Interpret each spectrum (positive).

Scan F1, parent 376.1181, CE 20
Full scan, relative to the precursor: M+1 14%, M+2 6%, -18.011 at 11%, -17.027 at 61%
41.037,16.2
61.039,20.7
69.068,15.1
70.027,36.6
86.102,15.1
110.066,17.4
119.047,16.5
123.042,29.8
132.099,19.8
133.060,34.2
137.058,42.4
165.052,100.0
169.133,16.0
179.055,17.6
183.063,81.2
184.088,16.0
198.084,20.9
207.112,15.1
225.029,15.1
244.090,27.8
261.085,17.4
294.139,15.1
Low-mass fragments fit 70.027 C3H4NO+, 69.068 C5H9+, 41.037 C3H5+. It comes off at 344 s.

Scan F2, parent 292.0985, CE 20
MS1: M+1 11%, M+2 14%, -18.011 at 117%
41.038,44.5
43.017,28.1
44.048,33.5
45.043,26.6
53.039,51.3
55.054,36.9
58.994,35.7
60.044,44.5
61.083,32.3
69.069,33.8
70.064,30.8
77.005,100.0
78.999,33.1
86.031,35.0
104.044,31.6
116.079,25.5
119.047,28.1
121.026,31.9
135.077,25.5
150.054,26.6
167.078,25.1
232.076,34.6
Ion formula probably C11H18NO8+. This ion alone may not settle the call. It comes off at 345 s.

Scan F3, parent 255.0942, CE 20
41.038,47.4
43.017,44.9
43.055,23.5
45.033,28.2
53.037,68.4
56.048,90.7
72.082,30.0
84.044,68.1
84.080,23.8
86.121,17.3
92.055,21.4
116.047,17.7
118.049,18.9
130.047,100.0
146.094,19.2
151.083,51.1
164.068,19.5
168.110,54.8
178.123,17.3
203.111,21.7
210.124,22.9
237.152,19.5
Low-mass fragments fit 84.080 C5H10N+, 72.082 C4H10N+, 56.048 C3H6N+, 45.033 C2H5O+, 43.055 C3H7+, 43.017 C2H3O+, 41.038 C3H5+. Commonly read as 84.080 (lysine or pipecolate immonium), though other structures fit. The spectrum may be mixed. It comes off at 345 s.

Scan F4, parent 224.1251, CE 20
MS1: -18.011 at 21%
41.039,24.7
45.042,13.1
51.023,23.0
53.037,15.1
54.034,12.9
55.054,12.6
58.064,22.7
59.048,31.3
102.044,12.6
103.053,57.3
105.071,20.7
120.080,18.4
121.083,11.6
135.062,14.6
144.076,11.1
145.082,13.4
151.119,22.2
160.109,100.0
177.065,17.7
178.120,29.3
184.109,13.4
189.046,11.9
Ion formula probably C12H18NO3+. Likely class: Carboxylic acids and derivatives. It comes off at 345 s.
Peak formulas, by exact mass: 178.120 C11H16NO+; 120.080 C8H10N+; 105.071 C8H9+; 103.053 C8H7+; 59.048 C3H7O+; 58.064 C3H8N+; 55.054 C4H7+; 54.034 C3H4N+; 53.037 C4H5+; 51.023 C4H3+; 41.039 C3H5+

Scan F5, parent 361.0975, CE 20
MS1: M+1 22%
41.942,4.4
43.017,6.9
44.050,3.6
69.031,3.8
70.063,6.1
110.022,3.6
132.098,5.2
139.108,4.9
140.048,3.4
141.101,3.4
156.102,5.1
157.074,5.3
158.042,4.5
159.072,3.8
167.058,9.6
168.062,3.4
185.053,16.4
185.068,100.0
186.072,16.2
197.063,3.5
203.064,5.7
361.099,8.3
Ranked ion formulas (unconfirmed): C12H17N4O9+ (93% of fragment height). Losses from the precursor: C6H8O6 to 185.068. Low-mass fragments fit 70.063 C4H8N+, 43.017 C2H3O+. It comes off at 345 s.

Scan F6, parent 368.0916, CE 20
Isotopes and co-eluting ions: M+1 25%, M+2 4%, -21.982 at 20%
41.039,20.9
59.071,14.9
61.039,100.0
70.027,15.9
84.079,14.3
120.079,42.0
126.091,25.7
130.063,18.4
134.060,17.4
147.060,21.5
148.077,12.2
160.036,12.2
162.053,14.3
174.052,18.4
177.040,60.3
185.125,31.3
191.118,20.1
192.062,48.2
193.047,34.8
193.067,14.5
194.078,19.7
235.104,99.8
Ion formula probably C14H19NNaO9+. This ion alone may not settle the call. It comes off at 346 s.
Peak formulas, by exact mass: 192.062 C8H11NNaO3+; 177.040 C6H9O6+; 174.052 C8H9NNaO2+; 160.036 C7H7NNaO2+; 148.077 C9H10NO+; 134.060 C8H8NO+; 126.091 C7H12NO+; 84.079 C5H10N+; 41.039 C3H5+

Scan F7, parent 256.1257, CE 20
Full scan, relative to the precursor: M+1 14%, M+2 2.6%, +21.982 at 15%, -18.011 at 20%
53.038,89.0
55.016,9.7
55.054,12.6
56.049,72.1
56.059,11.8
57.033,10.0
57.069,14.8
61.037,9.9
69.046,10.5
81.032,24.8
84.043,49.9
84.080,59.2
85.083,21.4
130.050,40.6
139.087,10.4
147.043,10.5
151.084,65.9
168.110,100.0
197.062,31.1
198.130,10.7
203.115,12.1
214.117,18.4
Ranked ion formulas (unconfirmed): C11H18N3O4+ (84% of fragment height). Losses from the precursor: C2H2O to 214.117. Low-mass fragments fit 84.080 C5H10N+, 69.046 C3H5N2+, 57.069 C4H9+, 57.033 C3H5O+, 56.049 C3H6N+, 55.054 C4H7+, 55.016 C3H3O+. Commonly read as 84.080 (lysine or pipecolate immonium), though other structures fit. It comes off at 346 s.

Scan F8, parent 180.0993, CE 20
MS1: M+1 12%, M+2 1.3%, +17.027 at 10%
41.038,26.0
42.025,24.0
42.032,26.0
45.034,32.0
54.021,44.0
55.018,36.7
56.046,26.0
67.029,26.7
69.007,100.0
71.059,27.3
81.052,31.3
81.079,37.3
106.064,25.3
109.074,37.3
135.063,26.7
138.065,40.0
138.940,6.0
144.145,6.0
Ion formula probably C10H14NO2+. This scan alone may not settle the call. Some main peaks are unassigned, so the spectrum may be mixed. It comes off at 347 s.

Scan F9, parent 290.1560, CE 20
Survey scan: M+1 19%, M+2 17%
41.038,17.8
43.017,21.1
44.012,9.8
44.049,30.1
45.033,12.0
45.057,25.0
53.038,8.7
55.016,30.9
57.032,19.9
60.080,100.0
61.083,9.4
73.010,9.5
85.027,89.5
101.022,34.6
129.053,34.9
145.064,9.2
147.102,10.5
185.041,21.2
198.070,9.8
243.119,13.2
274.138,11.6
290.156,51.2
Ion formula probably C13H24NO6+. This scan alone may not settle the call. It comes off at 347 s.
Peak formulas, by exact mass: 290.156 C13H24NO6+ (precursor); 243.119 C12H19O5+; 147.102 C7H15O3+; 145.064 C10H9O+; 129.053 C6H9O3+; 101.022 C4H5O3+; 85.027 C4H5O2+; 60.080 C3H10N+; 57.032 C3H5O+; 55.016 C3H3O+; 53.038 C4H5+; 45.033 C2H5O+; 44.049 C2H6N+; 44.012 CH2NO+; 43.017 C2H3O+; 41.038 C3H5+

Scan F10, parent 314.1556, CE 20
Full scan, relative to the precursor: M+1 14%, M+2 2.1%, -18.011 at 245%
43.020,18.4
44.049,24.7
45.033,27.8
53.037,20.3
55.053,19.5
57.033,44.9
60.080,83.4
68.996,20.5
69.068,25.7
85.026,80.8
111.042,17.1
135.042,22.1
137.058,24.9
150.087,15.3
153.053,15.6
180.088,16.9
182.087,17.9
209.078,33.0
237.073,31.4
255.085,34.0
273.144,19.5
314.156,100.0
Ion formula probably C15H24NO6+. This scan alone may not settle the call. It comes off at 347 s.
Peak formulas, by exact mass: 314.156 C15H24NO6+ (precursor); 255.085 C12H15O6+; 237.073 C12H13O5+; 209.078 C11H13O4+; 180.088 C6H14NO5+; 153.053 C8H9O3+; 137.058 C8H9O2+; 135.042 C8H7O2+; 111.042 C6H7O2+; 85.026 C4H5O2+; 69.068 C5H9+; 68.996 C3HO2+; 60.080 C3H10N+; 57.033 C3H5O+; 55.053 C4H7+; 53.037 C4H5+; 45.033 C2H5O+; 44.049 C2H6N+

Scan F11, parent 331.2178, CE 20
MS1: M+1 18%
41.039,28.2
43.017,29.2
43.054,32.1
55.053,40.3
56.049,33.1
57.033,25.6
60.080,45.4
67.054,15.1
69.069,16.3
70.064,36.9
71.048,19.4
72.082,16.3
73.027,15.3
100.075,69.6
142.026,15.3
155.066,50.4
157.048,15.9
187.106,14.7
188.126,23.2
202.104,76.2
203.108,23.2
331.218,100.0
Ranked ion formulas (unconfirmed): C16H31N2O5+ (100% of fragment height). Low-mass fragments fit 73.027 C3H5O2+, 72.082 C4H10N+, 70.064 C4H8N+, 69.069 C5H9+, 60.080 C3H10N+, 57.033 C3H5O+, 56.049 C3H6N+, 55.053 C4H7+, 43.054 C3H7+, 43.017 C2H3O+, 41.039 C3H5+. Commonly read as 70.064 (proline immonium), though other structures fit. It comes off at 347 s.

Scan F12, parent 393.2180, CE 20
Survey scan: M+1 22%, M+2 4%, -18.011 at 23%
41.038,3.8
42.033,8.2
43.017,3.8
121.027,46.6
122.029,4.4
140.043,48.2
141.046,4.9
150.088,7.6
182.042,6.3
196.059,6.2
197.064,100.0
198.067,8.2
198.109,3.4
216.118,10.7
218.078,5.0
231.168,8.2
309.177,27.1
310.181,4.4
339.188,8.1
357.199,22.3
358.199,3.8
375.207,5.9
Losses from the precursor: 2 H2O to 357.199. Low-mass fragments fit 140.043 C5H6N3O2+, 42.033 C2H4N+. It comes off at 348 s.

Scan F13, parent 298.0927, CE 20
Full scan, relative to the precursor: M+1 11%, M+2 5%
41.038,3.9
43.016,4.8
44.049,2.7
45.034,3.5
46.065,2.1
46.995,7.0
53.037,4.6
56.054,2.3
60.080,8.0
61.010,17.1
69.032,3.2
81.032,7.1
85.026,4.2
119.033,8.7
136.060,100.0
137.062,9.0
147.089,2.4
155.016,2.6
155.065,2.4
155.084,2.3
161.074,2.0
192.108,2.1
[M+H]+ of C11H15N5O3S; best candidate, uncertain: 5'-methylthioadenosine, CSCC1OC(n2cnc3c(N)ncnc32)C(O)C1O. It comes off at 349 s.
Candidates for C11H15N5O3S [M+H]+, with the chance of each: 0.57 5'-methylthioadenosine, CSCC1OC(n2cnc3c(N)ncnc32)C(O)C1O; 0.05 CSC1C(O)C(CO)OC1n1cnc2c(N)ncnc21; 0.38 something else
Peak formulas, by exact mass: 136.060 C5H6N5+; 61.010 C2H5S+; 60.080 C3H10N+; 53.037 C4H5+; 46.995 CH3S+

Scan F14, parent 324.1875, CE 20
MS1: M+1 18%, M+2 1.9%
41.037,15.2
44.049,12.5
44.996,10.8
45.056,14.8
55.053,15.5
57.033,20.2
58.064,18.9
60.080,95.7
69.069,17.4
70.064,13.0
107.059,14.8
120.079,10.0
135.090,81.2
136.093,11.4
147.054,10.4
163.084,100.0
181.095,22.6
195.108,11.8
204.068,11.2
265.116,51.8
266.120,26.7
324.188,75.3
Ion formula probably C16H26N3O4+. It comes off at 350 s.
Peak formulas, by exact mass: 324.188 C16H26N3O4+ (precursor); 265.116 C13H17N2O4+; 181.095 C9H13N2O2+; 163.084 C9H11N2O+; 147.054 C8H7N2O+; 135.090 C8H11N2+; 120.079 C8H10N+; 107.059 C6H7N2+; 70.064 C4H8N+; 69.069 C5H9+; 60.080 C3H10N+; 58.064 C3H8N+; 57.033 C3H5O+; 55.053 C4H7+; 44.996 CHO2+; 44.049 C2H6N+; 41.037 C3H5+

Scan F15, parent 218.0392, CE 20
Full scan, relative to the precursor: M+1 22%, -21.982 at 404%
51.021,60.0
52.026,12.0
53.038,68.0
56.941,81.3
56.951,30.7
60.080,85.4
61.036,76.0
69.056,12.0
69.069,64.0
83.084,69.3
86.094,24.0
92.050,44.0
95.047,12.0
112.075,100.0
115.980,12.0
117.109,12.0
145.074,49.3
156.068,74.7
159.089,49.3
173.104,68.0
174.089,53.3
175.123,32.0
Composition C9H9NNaO4+; not identified further. This ion alone may not settle the call. Some main peaks are unassigned, so the spectrum may be mixed. It comes off at 350 s.

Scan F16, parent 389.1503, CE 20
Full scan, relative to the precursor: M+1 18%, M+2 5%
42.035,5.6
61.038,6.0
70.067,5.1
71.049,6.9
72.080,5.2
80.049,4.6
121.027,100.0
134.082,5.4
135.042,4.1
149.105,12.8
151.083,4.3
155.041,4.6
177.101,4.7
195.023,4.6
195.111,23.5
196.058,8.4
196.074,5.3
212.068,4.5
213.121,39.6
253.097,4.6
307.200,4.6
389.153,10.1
Ranked ion formulas (unconfirmed): C20H25N2O4S+ (89% of fragment height). Losses from the precursor: C6H8O6 to 213.121. Low-mass fragments fit 72.080 C4H10N+, 42.035 C2H4N+. It comes off at 351 s.

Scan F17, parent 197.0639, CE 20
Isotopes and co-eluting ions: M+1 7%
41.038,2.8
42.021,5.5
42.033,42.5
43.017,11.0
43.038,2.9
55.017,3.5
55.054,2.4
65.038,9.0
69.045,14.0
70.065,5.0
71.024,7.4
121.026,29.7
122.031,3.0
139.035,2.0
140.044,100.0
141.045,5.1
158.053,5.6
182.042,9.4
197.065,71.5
Ion formula probably C9H10NO4+. The selected precursor is its M+1 isotope peak. It comes off at 351 s.

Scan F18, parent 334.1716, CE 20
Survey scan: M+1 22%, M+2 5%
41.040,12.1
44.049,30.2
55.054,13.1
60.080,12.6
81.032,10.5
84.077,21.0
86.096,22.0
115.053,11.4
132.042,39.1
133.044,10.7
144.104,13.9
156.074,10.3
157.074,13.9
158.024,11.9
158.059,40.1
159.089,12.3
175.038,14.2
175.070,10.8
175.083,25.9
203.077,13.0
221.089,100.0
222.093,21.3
Low-mass fragments fit 86.096 C5H12N+, 60.080 C3H10N+, 55.054 C4H7+, 44.049 C2H6N+, 41.040 C3H5+. Commonly read as 86.096 (leucine or isoleucine immonium), though other structures fit. It comes off at 351 s.

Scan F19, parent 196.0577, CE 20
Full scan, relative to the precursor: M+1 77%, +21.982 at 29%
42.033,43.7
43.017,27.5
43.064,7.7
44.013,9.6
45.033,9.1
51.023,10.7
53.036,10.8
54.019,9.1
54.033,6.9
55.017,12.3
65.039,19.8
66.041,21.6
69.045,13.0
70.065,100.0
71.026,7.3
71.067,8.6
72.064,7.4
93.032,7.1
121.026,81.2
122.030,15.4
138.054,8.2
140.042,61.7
Losses from the precursor: C2H5NO2 to 121.026. Low-mass fragments fit 70.065 C4H8N+, 65.039 C5H5+, 55.017 C3H3O+, 54.033 C3H4N+, 45.033 C2H5O+, 43.017 C2H3O+, 42.033 C2H4N+. Commonly read as 70.065 (proline immonium), though other structures fit. It comes off at 352 s.

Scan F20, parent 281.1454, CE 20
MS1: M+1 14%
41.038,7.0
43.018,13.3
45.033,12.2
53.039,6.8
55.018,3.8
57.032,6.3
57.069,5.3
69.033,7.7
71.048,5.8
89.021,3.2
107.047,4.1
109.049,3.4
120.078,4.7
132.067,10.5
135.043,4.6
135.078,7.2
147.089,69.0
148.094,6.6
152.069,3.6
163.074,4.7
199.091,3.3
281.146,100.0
Ion formula probably C14H21N2O4+. This spectrum alone may not be enough to confirm it. It comes off at 352 s.
Candidates, with the chance of each: 0.21 C[N+](C)(C)CC(=O)NC(Cc1ccc(O)cc1)C(=O)O as [M]+; 0.04 Val-Tyr, CC(C)C(N)C(=O)NC(Cc1ccc(O)cc1)C(=O)O as [M+H]+; 0.75 something else
Peak formulas, by exact mass: 281.146 C14H21N2O4+ (precursor); 163.074 C10H11O2+; 152.069 C8H10NO2+; 135.078 C9H11O+; 135.043 C8H7O2+; 132.067 C5H10NO3+; 120.078 C8H10N+; 109.049 C3H9O4+; 107.047 C7H7O+; 89.021 C3H5O3+; 71.048 C4H7O+; 69.033 C4H5O+; 57.069 C4H9+; 57.032 C3H5O+; 55.018 C3H3O+; 53.039 C4H5+; 45.033 C2H5O+; 43.018 C2H3O+; 41.038 C3H5+

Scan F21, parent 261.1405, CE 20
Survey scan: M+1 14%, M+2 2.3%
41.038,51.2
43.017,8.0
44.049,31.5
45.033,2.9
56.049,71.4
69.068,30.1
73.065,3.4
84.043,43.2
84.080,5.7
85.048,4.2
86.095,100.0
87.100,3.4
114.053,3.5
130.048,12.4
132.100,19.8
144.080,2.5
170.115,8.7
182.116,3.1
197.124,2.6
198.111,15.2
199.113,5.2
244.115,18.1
[M+H]+ of C11H20N2O5; probably gamma-Glutamylleucine, CC(C)CC(NC(=O)CCC(N)C(=O)O)C(=O)O or a near isomer. This scan alone may not settle the call. It comes off at 352 s.
Candidates for C11H20N2O5 [M+H]+, with the chance of each: 0.39 gamma-Glutamylleucine, CC(C)CC(NC(=O)CCC(N)C(=O)O)C(=O)O; 0.04 gamma-Glu-Ile, CCC(C)C(NC(=O)CCC(N)C(=O)O)C(=O)O; 0.03 CC(C)CC(NC(CCC(N)=O)C(=O)O)C(=O)O; 0.54 something else
Peak formulas, by exact mass: 244.115 C11H18NO5+; 198.111 C10H16NO3+; 170.115 C9H16NO2+; 132.100 C6H14NO2+; 130.048 C5H8NO3+; 86.095 C5H12N+; 84.080 C5H10N+; 84.043 C4H6NO+; 69.068 C5H9+; 56.049 C3H6N+; 44.049 C2H6N+; 43.017 C2H3O+; 41.038 C3H5+

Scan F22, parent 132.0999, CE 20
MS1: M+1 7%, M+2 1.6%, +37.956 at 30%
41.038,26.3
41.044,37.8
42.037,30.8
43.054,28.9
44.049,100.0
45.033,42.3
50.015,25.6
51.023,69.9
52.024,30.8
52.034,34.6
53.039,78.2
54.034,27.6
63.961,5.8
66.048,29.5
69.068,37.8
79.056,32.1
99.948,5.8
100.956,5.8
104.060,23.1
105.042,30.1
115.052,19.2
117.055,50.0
Ion formula probably C6H14NO2+. It comes off at 354 s.
Candidates for C6H13NO2 [M+H]+, with the chance of each: 0.21 Aminocaproic acid, NCCCCCC(=O)O; 0.79 something else
Peak formulas, by exact mass: 54.034 C3H4N+; 53.039 C4H5+; 51.023 C4H3+; 45.033 C2H5O+; 44.049 C2H6N+; 43.054 C3H7+; 41.038 C3H5+

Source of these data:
Organism or sample type: Homo sapiens
Acquired on: Bruker TIMS tof MS
Study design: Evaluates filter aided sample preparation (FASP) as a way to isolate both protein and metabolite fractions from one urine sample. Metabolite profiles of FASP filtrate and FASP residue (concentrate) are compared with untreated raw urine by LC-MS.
Extract: untreated raw urine
Material: urine
Run details: sample source: Urine; factor: Metabolite peak Area
Project: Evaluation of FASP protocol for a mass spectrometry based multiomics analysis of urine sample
